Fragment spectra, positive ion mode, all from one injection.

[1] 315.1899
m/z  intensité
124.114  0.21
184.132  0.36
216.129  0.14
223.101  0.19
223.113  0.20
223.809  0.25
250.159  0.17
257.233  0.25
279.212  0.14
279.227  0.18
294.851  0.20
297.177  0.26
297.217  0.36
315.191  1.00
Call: Fragments with one fitting formula: 124.114 C8H14N+. RT 1024 s.

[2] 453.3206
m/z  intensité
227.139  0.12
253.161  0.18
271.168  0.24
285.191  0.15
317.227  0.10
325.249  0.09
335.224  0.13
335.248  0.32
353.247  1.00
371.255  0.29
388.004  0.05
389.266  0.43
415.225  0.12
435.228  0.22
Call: Best ion formula, uncertain: C26H45O6+. This ion alone may not settle the call. RT 1025 s.

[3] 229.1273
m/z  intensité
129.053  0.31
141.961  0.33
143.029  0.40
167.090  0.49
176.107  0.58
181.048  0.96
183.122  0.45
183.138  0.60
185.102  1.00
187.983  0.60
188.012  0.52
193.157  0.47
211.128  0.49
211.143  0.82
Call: Unknown. RT 1026 s.

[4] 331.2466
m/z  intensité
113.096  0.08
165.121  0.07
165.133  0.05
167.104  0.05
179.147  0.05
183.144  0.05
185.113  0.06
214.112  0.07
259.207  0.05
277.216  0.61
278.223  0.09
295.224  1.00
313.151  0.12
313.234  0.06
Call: Best ion formula, uncertain: C18H35O5+. This ion alone may not settle the call. RT 1026 s.

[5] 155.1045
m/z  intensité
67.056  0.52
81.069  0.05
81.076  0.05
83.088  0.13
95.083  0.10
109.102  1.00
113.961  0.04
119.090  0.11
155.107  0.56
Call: Likely formula C9H14O2 ([M+H]+, ion C9H15O2+). This scan alone may not settle the call. RT 1042 s.
Peaks: 155.107 precursor; 109.102 C8H13+ (CH2O2 lost); 81.069 C6H9+ (C3H6O2 lost); 67.056 C5H7+ (C4H8O2 lost)

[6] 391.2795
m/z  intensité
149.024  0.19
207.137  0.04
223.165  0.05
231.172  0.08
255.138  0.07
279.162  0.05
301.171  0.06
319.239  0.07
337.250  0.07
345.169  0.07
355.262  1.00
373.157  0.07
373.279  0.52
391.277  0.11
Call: Best ion formula, uncertain: C24H39O4+. Class: Steroids and steroid derivatives. RT 1049 s.
Peaks: 373.279 C24H37O3+ (H2O lost); 355.262 C24H35O2+ (2 H2O lost); 337.250 C24H33O+ (3 H2O lost); 279.162 C16H23O4+; 207.137 C13H19O2+; 149.024 C8H5O3+

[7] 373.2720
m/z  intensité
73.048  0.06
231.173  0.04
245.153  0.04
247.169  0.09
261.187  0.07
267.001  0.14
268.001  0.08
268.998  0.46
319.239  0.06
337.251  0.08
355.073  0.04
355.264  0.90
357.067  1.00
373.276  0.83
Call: Best ion formula, uncertain: C24H37O3+. RT 1050 s.

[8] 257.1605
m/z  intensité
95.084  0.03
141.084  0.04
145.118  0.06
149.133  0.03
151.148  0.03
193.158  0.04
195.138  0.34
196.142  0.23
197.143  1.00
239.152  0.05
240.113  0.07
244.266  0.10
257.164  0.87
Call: Neutral losses: C2H4O2 to 197.143. Formula candidates: C11H21N4O3+ 0.11. RT 1051 s.

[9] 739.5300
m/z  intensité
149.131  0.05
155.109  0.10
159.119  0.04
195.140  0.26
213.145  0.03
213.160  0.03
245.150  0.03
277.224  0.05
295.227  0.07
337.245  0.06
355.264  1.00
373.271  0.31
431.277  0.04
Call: Fragments with one fitting formula: 155.109 C9H15O2+. Formula candidates: C39H77N2NaO7P+ 0.11. RT 1060 s.

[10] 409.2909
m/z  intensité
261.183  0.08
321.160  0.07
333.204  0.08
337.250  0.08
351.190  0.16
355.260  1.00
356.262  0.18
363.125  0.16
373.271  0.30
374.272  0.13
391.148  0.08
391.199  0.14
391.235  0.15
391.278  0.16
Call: Likely formula C24H40O5 ([M+H]+, ion C24H41O5+). RT 1061 s.

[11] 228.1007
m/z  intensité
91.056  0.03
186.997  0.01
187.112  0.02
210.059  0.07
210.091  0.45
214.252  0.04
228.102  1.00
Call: Neutral losses: H2O to 210.091. Formula candidates: C14H14NO2+ 0.83. If right, neutral C14H13NO2, [M+H]+. Assuming C14H14NO2+: fragment formulas: 210.091 C14H12NO+, 91.056 C7H7+. RT 1065 s.

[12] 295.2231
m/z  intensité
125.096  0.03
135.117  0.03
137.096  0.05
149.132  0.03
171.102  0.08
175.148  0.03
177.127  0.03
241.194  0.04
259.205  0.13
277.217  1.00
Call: Best ion formula, uncertain: C18H31O3+. Class: Fatty Acyls. RT 1072 s.
Peaks: 277.217 C18H29O2+ (H2O lost); 259.205 C18H27O+ (2 H2O lost); 241.194 C18H25+ (3 H2O lost); 171.102 C9H15O3+; 137.096 C9H13O+

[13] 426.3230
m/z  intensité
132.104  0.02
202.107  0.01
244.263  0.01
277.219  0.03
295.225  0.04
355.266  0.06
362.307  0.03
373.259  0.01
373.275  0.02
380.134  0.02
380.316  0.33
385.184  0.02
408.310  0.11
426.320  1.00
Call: Best ion formula, uncertain: C24H44NO5+. RT 1076 s.
Peaks: 426.320 precursor; 408.310 C24H42NO4+ (H2O lost); 380.316 C23H42NO3+ (CH2O2 lost); 373.275 C24H37O3+ (2 H2O + NH3 lost); 362.307 C23H40NO2+ (CH2O2 + H2O lost); 355.266 C24H35O2+ (H9NO3 lost); 277.219 C18H29O2+; 244.263 C15H34NO+; 132.104 C6H14NO2+

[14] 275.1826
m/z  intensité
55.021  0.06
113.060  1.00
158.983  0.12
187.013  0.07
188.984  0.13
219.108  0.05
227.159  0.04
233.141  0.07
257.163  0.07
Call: Formula candidates: C14H27O5+ 0.14. RT 1081 s.

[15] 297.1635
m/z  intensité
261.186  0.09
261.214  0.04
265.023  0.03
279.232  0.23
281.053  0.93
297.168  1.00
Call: Reads as siloxane background ion. RT 1081 s.

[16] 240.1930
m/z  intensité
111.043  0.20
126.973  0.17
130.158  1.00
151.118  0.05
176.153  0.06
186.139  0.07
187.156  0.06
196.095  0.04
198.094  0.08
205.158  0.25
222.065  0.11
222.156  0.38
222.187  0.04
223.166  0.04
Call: Neutral losses: H2O + NH3 to 205.158. Fragments with one fitting formula: 130.158 C8H20N+. RT 1083 s.

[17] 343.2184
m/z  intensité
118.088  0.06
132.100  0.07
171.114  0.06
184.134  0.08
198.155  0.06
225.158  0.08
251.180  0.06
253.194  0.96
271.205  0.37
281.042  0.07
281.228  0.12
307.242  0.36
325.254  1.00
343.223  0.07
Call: Fragments with one fitting formula: 118.088 C5H12NO2+. RT 1086 s.

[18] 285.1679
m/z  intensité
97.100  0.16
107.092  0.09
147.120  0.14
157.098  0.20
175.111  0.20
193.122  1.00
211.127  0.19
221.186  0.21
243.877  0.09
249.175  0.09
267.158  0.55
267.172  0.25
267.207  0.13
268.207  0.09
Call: Best ion formula, uncertain: C15H25O5+. RT 1087 s.
Peaks: 267.158 C15H23O4+ (H2O lost); 193.122 C12H17O2+ (C3H8O3 lost); 175.111 C12H15O+; 97.100 C7H13+
Structure candidates for C15H24O5 [M+H]+, most likely first: CCC=CCC1C(=O)CCC1CC(=O)OCC(O)CO 19%; COC(=O)C(CCC1(C)C(O)C=CCC1C)C(=O)OC 4%; none of these 77%

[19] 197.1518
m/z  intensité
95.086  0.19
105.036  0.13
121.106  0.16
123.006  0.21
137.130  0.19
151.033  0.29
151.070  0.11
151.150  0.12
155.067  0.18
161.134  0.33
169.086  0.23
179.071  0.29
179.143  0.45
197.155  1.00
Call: Composition C12H21O2+; not identified further. RT 1088 s.

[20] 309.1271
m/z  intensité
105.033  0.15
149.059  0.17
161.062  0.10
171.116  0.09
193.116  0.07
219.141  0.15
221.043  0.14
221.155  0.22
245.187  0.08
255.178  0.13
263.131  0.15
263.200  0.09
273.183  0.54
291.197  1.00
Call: Best ion formula, uncertain: C14H22NaO6+. This ion alone may not settle the call. RT 1093 s.

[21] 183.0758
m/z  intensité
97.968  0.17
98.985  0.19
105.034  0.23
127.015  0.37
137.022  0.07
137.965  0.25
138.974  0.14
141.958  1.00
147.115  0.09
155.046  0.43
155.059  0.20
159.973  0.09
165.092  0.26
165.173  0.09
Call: Best ion formula, uncertain: C6H16O4P+. This spectrum alone may not be enough to confirm it. RT 1094 s.

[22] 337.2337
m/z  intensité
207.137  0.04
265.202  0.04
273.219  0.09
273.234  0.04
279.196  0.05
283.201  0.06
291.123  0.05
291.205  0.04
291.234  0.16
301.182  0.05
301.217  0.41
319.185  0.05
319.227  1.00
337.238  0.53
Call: Likely formula C20H32O4 ([M+H]+, ion C20H33O4+). RT 1095 s.
Peaks: 337.238 precursor; 319.227 C20H31O3+ (H2O lost); 301.217 C20H29O2+ (2 H2O lost); 291.234 C19H31O2+ (CH2O2 lost); 279.196 C17H27O3+ (C3H6O lost); 207.137 C13H19O2+

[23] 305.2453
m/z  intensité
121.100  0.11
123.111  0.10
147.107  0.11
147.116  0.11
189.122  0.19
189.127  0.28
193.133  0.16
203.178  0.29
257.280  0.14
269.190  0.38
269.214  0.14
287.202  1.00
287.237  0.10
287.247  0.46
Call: Best ion formula, uncertain: C20H33O2+. RT 1099 s.

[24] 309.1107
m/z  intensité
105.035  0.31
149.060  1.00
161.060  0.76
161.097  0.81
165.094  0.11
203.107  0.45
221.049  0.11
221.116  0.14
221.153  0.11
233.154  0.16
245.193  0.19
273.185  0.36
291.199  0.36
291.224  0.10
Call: Unknown. RT 1099 s.

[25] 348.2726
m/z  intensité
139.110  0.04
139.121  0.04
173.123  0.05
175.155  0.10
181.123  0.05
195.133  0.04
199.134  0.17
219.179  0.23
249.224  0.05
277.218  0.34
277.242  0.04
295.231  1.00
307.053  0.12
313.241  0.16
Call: Best ion formula, uncertain: C18H38NO5+. Much of the strong signal is not assigned to this ion. RT 1110 s.

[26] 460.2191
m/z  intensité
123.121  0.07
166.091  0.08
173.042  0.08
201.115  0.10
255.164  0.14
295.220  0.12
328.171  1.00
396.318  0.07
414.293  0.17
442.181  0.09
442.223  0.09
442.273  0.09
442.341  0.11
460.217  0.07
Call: Formula candidates: C27H30N3O4+ 0.08. RT 1117 s.

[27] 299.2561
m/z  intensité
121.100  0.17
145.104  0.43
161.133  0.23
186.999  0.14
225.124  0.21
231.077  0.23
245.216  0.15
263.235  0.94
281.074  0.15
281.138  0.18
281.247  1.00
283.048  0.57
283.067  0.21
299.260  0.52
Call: Likely formula C18H34O3 ([M+H]+, ion C18H35O3+). RT 1118 s.

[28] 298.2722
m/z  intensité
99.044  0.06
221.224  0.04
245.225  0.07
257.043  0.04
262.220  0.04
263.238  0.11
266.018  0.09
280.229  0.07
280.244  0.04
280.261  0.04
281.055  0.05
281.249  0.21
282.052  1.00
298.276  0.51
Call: Best ion formula, uncertain: C18H36NO2+. Much of the strong signal is not assigned to this ion. RT 1119 s.

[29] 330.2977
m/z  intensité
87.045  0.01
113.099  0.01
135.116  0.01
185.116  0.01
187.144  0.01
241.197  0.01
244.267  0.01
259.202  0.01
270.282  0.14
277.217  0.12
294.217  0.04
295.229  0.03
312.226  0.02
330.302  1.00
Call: Likely formula C19H39NO3 ([M+H]+, ion C19H40NO3+). RT 1120 s.

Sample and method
Acquired on: TripleTOF 5600
Study design: Aspergillus sydowii was grown at optimal (1 M) and saturated (5.13 M) NaCl to study the metabolome under hypersaline stress. Culture supernatants were compared with their matching salt media controls without the fungus.
Sample: treatment: 1 M NaCl (optimal); material: culture medium; method: TripleTOF 5600+ positive, Phenyl-Hexyl nanoLC; run type: medium control
Dataset: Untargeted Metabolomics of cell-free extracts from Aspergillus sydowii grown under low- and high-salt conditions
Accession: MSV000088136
